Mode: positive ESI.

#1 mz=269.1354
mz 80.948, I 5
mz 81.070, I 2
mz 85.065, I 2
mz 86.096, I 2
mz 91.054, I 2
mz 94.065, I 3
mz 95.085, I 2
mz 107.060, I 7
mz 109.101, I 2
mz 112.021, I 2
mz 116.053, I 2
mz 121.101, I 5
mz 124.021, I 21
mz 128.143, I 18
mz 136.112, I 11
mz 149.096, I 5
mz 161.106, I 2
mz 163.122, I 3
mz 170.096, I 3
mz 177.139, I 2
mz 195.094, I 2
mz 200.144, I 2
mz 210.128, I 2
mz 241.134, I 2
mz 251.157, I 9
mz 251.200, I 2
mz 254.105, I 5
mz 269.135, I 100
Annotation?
Small ions: 170.096 C12H12N+, 163.122 C10H15N2+, 161.106 C10H13N2+, 136.112 C9H14N+, 109.101 C8H13+, 107.060 C6H7N2+, 95.085 C7H11+, 94.065 C6H8N+, 91.054 C7H7+, 86.096 C5H12N+, 85.065 C5H9O+, 81.070 C6H9+. No confident formula. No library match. It comes off at 4.2 min.

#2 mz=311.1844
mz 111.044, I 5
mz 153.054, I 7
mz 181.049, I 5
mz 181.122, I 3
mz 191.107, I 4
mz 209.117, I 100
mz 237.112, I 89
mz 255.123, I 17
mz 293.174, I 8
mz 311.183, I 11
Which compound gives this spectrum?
C17H27O5+; most likely C17H26O5 as [M+H]+. No structure assigned. It comes off at 4.2 min.
Annotated peaks: 111.044 C6H7O2+; 153.054 C8H9O3+; 181.049 C9H9O4+; 191.107 C12H15O2+; 209.117 C12H17O3+; 237.112 C13H17O4+; 255.123 C13H19O5+; 293.174 C17H25O4+; 311.183 precursor

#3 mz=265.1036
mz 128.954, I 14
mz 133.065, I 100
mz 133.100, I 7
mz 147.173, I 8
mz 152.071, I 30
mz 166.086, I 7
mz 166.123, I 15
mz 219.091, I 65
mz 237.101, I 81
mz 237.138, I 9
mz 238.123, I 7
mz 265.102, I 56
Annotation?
Ion formula probably C12H18NaO5+. This ion alone may not settle the call. It comes off at 3.9 min.

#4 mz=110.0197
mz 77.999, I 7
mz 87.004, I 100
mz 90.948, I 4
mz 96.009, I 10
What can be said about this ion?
Reads as magnesium adduct ion (MgC2H4N3O+). It comes off at 4.0 min.

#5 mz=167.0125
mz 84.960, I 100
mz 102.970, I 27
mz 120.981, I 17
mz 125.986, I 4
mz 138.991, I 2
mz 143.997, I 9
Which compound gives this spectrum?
Reads as inorganic or metal-containing ion. It comes off at 4.2 min.

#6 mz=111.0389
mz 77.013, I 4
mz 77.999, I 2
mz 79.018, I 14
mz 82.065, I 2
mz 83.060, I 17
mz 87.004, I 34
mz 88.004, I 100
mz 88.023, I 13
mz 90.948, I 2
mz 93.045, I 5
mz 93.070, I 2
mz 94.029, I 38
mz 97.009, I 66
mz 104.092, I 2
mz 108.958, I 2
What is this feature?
No confident formula. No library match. It comes off at 4.1 min.

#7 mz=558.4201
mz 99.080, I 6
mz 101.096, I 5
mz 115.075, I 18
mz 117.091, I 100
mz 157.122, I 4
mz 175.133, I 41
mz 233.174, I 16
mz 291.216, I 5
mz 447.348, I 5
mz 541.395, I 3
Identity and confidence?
[M+NH4]+ of C27H56O10; best candidate, uncertain: PPG (9), CC(O)COC(C)COC(C)COC(C)COC(C)COC(C)COC(C)COC(C)COC(C)CO. Class: Organooxygen compounds. It comes off at 4.0 min.
Structure candidates for C27H56O10 [M+NH4]+, most likely first: 0.67 PPG (9), CC(O)COC(C)COC(C)COC(C)COC(C)COC(C)COC(C)COC(C)COC(C)CO; 0.33 something else
Annotated peaks: 99.080 C6H11O+; 101.096 C6H13O+; 115.075 C6H11O2+; 117.091 C6H13O2+; 175.133 C9H19O3+; 233.174 C12H25O4+; 291.216 C15H31O5+

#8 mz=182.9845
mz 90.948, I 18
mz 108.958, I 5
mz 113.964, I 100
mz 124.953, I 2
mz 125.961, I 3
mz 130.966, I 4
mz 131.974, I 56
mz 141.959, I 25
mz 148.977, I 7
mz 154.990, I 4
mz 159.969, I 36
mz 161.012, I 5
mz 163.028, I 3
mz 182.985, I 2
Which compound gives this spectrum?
Reads as inorganic or metal-containing ion. It comes off at 3.9 min.

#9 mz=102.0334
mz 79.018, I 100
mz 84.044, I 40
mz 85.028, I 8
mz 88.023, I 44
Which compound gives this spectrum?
Ion formula probably C7H4N+. This ion alone may not settle the call. Some main peaks are unassigned, so the spectrum may be mixed. It comes off at 3.9 min.

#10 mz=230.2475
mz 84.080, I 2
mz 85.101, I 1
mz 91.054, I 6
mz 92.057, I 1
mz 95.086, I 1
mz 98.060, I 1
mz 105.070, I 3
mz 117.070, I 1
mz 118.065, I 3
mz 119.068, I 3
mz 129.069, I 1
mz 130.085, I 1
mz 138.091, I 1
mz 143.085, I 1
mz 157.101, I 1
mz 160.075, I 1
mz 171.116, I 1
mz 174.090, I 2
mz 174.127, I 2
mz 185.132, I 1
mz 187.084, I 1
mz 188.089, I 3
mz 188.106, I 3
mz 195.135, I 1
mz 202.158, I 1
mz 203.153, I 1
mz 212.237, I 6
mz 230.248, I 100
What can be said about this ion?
C14H32NO+; most likely C14H31NO as [M+H]+. No structure assigned. It comes off at 4.0 min.

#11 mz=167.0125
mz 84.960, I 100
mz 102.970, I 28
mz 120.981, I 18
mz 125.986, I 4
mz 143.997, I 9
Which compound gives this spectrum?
Reads as inorganic or metal-containing ion. It comes off at 3.8 min.

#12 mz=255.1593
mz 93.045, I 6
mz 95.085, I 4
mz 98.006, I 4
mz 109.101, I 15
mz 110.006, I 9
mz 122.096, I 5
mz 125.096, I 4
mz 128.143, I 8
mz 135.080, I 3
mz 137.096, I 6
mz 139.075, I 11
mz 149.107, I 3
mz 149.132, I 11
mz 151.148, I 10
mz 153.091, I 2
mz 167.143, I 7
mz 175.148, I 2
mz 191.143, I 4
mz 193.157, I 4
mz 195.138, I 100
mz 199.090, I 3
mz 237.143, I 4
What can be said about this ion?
Precursor loses C2H4O2 to 195.138, C6H10O4 to 109.101. Small ions: 151.148 C11H19+, 149.132 C11H17+, 109.101 C8H13+, 93.045 C5H5N2+. Candidate ion formulas, none certain: C14H23O4+ (69% of fragment height). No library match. It comes off at 3.8 min.

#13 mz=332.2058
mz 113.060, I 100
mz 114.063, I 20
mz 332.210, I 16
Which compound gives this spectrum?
Ion formula probably C16H30NO6+. It comes off at 3.9 min.
Annotated peaks: 113.060 C6H9O2+; 332.210 precursor

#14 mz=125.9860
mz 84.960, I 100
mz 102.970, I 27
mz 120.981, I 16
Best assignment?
Reads as calcium adduct ion (CaC3H4NO2+). It comes off at 4.2 min.

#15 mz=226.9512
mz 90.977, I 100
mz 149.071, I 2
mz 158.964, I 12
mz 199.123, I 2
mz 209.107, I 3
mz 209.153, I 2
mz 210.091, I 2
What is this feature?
Reads as salt cluster ion (C3H3O6Na4+). It comes off at 3.7 min.

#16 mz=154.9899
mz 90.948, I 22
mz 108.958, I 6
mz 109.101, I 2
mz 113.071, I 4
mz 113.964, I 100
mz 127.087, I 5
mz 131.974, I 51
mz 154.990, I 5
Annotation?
Reads as inorganic or metal-containing ion. It comes off at 4.1 min.

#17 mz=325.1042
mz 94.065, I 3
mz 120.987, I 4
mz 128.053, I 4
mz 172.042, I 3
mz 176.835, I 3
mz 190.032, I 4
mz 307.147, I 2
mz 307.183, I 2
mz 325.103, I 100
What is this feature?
Ion formula probably C17H18NaO5+. A better scan would help confirm this. It comes off at 4.0 min.

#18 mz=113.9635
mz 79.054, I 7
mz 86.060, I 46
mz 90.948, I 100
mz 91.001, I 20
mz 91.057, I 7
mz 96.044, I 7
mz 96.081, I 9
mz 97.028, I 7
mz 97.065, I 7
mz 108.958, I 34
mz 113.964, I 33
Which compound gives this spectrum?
No confident formula. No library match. It comes off at 4.3 min.

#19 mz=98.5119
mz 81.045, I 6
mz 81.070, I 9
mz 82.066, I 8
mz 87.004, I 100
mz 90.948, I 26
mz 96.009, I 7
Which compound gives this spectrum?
No confident formula. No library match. It comes off at 4.4 min.

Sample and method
Sample origin: Homo sapiens
Mass spectrometer: Q Exactive
Material: tooth powder
Clinical group: no disease reported
Method: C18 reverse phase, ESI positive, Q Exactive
Extract: methanol-water (1:1)
Title: phase2 1000 teeth
Repository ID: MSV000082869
